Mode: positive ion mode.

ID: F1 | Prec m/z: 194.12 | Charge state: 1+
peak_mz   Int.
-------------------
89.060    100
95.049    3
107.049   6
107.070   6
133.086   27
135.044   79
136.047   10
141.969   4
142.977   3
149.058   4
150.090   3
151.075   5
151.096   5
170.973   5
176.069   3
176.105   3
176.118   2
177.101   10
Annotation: Fragments with one fitting formula: 89.060 C4H9O2+. Possible markers: 89.060 (polyethylene glycol unit). Eluted at 1.4 min.

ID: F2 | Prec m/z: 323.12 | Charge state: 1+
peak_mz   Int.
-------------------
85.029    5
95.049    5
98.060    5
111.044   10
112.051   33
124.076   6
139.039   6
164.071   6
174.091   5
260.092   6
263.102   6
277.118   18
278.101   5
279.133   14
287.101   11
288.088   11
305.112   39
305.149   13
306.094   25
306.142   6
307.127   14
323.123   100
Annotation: Fragments with one fitting formula: 85.029 C4H5O2+. Eluted at 1.4 min.

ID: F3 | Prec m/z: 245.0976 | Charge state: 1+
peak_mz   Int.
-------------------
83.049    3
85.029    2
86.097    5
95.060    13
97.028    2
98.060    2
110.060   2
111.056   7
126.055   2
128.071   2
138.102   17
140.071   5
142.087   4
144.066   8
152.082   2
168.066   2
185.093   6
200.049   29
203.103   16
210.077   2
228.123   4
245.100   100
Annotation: Fragments with one fitting formula: 111.056 C5H7N2O+, 86.097 C5H12N+, 85.029 C4H5O2+. Possible markers: 86.097 (leucine or isoleucine immonium). Eluted at 1.4 min.

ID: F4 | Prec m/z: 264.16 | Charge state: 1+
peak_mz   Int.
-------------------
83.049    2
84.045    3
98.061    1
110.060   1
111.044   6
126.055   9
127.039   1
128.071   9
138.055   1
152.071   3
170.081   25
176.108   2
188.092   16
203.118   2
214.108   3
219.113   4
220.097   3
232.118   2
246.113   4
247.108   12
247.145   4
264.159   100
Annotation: Fragments with one fitting formula: 84.045 C4H6NO+. Eluted at 1.4 min.

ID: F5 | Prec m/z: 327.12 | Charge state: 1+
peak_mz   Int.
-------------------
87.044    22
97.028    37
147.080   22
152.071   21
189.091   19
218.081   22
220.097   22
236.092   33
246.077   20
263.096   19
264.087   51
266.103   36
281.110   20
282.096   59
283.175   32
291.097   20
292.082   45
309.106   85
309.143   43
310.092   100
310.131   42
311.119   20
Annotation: Fragments with one fitting formula: 87.044 C4H7O2+. Eluted at 1.4 min.

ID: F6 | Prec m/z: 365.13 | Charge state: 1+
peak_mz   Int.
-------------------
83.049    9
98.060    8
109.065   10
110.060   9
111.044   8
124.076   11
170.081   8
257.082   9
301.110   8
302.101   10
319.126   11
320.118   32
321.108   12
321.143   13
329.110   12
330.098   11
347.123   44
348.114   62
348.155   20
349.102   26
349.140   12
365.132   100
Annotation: No confident match or formula. Eluted at 1.5 min.

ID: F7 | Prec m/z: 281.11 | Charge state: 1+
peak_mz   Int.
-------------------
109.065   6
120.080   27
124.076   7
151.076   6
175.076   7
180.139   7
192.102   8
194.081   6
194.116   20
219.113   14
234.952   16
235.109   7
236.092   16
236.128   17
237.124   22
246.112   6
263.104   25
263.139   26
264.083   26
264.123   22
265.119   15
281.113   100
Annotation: Fragments with one fitting formula: 120.080 C8H10N+. Possible markers: 120.080 (phenylalanine immonium). Eluted at 1.5 min.

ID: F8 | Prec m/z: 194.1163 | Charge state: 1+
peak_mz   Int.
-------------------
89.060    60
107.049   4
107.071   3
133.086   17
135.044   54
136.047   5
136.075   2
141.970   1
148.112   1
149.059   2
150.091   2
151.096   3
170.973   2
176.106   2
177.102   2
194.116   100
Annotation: Fragments with one fitting formula: 89.060 C4H9O2+. Possible markers: 89.060 (polyethylene glycol unit). Eluted at 1.5 min.

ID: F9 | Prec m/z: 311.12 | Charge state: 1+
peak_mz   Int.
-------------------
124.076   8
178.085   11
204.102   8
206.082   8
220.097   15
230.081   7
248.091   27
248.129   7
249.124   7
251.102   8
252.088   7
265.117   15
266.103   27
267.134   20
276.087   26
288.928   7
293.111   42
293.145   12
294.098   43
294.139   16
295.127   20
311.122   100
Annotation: Likely metal adduct ion. Estimated probability 0.56. Eluted at 1.5 min.

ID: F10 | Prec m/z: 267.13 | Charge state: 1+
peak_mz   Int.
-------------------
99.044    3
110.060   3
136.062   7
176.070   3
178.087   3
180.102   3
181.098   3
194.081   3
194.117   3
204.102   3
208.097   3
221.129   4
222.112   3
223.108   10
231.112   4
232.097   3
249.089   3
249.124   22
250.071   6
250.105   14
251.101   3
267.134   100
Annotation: No annotation. Eluted at 1.5 min.

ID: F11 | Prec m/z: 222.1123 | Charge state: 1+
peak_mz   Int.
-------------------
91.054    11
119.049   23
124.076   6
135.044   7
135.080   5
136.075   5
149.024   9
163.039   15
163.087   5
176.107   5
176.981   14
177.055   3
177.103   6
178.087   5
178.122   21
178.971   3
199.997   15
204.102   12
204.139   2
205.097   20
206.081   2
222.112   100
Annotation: Fragments with one fitting formula: 91.054 C7H7+. Possible markers: 91.054 (benzyl or tropylium). Eluted at 1.5 min.

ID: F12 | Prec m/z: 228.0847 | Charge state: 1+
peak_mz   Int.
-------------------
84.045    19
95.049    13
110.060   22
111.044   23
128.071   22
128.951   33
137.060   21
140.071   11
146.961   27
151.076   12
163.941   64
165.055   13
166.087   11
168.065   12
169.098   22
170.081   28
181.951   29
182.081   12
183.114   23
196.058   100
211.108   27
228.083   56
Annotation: Fragments with one fitting formula: 84.045 C4H6NO+. Possible markers: 84.045 (glutamate or glutamine fragment). Eluted at 1.5 min.

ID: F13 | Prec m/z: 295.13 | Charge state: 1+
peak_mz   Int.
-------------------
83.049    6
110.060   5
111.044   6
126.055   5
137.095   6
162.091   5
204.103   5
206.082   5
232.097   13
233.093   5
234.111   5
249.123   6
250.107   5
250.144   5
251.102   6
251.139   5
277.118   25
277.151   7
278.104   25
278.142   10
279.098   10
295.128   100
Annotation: Not annotated. Eluted at 1.5 min.

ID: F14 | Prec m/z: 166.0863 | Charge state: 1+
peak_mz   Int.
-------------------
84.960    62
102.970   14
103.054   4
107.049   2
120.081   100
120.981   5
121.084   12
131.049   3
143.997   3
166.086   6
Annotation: Fragments with one fitting formula: 120.081 C8H10N+. Possible markers: 120.081 (phenylalanine immonium). Eluted at 1.5 min.

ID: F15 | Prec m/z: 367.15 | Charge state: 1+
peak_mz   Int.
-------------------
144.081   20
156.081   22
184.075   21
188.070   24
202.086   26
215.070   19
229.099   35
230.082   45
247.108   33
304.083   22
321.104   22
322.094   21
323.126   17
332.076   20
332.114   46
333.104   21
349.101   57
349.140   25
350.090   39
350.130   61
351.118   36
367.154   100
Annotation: Fragments with one fitting formula: 156.081 C11H10N+, 144.081 C10H10N+. Eluted at 1.6 min.

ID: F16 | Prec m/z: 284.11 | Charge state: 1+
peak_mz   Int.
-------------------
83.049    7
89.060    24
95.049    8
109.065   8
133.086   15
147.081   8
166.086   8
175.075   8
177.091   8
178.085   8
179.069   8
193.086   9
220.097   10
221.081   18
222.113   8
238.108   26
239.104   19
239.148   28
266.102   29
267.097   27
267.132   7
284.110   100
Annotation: Fragments with one fitting formula: 89.060 C4H9O2+. Possible markers: 89.060 (polyethylene glycol unit). Eluted at 1.6 min.

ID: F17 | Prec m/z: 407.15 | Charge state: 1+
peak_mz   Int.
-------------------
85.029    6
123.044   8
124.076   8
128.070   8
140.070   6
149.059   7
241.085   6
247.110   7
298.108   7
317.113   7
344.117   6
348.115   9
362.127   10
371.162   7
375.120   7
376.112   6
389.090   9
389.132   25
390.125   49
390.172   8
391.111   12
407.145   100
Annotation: Fragments with one fitting formula: 85.029 C4H5O2+. Eluted at 1.6 min.

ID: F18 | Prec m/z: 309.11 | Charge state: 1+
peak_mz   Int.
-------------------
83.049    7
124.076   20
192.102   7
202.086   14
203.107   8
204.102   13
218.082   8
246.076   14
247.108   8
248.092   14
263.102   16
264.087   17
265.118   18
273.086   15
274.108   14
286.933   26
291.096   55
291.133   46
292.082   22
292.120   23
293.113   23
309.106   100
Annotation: No annotation. Eluted at 1.6 min.

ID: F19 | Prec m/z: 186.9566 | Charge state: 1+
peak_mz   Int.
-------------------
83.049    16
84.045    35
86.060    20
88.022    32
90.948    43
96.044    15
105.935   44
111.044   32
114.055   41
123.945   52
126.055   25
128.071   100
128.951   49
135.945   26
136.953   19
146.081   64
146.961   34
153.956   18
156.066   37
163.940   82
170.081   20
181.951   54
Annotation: Likely iron adduct ion: FeC4H5NO4+. Estimated probability 0.93. Eluted at 1.6 min.

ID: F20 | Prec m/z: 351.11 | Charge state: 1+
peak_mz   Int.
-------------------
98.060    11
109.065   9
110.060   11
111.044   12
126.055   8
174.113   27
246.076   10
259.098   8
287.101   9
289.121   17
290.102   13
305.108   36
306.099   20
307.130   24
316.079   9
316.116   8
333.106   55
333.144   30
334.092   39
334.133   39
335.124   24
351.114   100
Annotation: Unknown. Eluted at 1.6 min.

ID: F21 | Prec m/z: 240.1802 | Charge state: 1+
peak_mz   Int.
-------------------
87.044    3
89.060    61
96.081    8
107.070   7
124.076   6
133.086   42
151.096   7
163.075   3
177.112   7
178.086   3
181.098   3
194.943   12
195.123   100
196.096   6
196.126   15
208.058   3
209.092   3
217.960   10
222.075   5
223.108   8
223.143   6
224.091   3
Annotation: Fragments with one fitting formula: 107.070 C4H11O3+. Eluted at 1.6 min.

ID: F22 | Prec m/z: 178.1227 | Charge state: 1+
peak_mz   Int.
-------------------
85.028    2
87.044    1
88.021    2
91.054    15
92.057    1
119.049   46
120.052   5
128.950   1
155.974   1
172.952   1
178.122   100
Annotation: Fragments with one fitting formula: 91.054 C7H7+. Possible markers: 91.054 (benzyl or tropylium). Eluted at 1.7 min.

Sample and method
Source given for the study: environmental samples
MS platform: Q Exactive
Preparation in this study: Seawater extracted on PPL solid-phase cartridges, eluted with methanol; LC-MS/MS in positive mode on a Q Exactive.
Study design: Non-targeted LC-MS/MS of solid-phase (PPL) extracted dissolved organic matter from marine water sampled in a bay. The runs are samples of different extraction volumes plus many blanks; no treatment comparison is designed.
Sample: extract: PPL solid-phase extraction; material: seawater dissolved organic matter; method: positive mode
Title: Marine DOM Hawaii K-Bay Survey
